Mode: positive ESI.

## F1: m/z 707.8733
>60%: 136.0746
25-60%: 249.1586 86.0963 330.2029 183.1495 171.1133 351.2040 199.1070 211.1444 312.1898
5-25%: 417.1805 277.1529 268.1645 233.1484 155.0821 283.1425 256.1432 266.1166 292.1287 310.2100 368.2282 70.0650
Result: Fragments with one fitting formula: 86.0963 C5H12N+, 70.0650 C4H8N+. tR 4.2 min.

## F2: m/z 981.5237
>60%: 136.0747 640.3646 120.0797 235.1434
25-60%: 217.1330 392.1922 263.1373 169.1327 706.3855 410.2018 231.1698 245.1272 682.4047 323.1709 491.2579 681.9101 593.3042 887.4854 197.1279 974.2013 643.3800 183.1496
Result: Fragments with one fitting formula: 169.1327 C9H17N2O+. tR 4.7 min.

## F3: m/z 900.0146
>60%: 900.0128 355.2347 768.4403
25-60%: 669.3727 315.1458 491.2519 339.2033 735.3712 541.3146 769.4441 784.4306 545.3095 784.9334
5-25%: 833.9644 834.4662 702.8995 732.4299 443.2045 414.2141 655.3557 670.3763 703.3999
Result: No annotation. tR 4.1 min.

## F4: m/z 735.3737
>60%: 169.1360 197.1320 [C15H17+] 735.3735 [precursor] 326.1765 [C17H28NO3S+]
25-60%: 233.1538 [C8H21N6S+]
5-25%: 495.9062 496.2413 170.1395 327.1793 572.7890 70.0662 198.1350 670.3461 [C31H52N5O9S+ (loss of C4H3N)] 86.0968 [C5H12N+] 217.1378 542.7611 671.3525 496.5761 694.8293 580.7709 215.1430 [C15H19O+] 120.0825
Result: Best ion formula, uncertain: C35H55N6O9S+. (p = 0.60). tR 3.9 min.

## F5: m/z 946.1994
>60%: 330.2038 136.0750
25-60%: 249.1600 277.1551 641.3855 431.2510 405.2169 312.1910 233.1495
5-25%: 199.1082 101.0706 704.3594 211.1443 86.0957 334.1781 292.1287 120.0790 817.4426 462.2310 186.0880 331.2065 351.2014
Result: Fragments with one fitting formula: 136.0750 C8H10NO+, 101.0706 C4H9N2O+, 86.0957 C5H12N+. tR 4.2 min.

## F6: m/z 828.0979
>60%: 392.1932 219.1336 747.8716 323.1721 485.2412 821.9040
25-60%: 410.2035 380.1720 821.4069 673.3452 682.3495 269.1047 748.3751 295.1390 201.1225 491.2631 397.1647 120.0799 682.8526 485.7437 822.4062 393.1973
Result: Unassigned. tR 4.2 min.

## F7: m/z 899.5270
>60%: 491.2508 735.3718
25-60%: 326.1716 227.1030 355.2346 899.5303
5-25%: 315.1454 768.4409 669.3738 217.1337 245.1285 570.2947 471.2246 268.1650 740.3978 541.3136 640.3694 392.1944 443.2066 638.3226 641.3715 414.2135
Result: No confident match or formula. tR 4.1 min.

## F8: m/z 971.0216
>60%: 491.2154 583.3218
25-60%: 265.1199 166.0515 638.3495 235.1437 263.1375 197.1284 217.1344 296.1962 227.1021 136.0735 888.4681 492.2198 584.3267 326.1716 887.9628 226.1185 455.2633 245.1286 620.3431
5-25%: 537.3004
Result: Unassigned. tR 4.6 min.

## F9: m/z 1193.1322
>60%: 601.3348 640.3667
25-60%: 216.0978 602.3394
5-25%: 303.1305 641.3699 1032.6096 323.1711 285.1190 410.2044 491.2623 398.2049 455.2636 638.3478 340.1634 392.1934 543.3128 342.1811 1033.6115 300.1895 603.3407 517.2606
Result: Unassigned. tR 4.9 min.

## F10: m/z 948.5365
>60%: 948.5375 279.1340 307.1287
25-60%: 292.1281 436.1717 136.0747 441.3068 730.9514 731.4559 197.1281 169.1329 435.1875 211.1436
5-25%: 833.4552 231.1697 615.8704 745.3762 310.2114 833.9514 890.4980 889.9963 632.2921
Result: Fragments with one fitting formula: 169.1329 C9H17N2O+. tR 4.5 min.

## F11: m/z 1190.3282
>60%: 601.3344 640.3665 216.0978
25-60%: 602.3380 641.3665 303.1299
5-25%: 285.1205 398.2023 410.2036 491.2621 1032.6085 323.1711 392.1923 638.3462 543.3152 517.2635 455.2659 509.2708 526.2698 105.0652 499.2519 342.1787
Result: Fragments with one fitting formula: 105.0652 C3H9N2O2+. tR 4.9 min.

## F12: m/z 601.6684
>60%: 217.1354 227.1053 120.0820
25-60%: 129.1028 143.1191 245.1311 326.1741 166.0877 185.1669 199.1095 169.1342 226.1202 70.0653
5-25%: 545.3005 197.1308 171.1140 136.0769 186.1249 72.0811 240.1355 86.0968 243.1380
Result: Fragments with one fitting formula: 72.0811 C4H10N+, 70.0653 C4H8N+. tR 3.8 min.

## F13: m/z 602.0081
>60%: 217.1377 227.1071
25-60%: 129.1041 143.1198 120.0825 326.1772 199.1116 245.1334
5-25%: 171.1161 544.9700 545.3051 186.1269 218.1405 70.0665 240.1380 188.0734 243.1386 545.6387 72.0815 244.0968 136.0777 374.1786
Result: Fragments with one fitting formula: 171.1161 C13H15+. tR 3.7 min.

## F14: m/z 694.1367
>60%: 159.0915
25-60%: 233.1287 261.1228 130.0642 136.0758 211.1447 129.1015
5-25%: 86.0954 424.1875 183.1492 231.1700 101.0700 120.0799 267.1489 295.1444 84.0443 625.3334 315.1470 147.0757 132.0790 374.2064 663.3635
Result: Fragments with one fitting formula: 159.0915 C10H11N2+, 147.0757 C5H11N2O3+, 136.0758 C8H10NO+, 130.0642 C9H8N+, 101.0700 C4H9N2O+, 86.0954 C5H12N+, 84.0443 C4H6NO+. tR 4.3 min.

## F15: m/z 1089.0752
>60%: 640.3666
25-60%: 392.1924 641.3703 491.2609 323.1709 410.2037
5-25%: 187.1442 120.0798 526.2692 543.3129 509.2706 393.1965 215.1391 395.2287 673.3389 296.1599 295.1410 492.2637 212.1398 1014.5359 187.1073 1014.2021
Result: Not annotated. tR 4.8 min.

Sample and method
Source: Mus musculus
Acquired on: impact
Study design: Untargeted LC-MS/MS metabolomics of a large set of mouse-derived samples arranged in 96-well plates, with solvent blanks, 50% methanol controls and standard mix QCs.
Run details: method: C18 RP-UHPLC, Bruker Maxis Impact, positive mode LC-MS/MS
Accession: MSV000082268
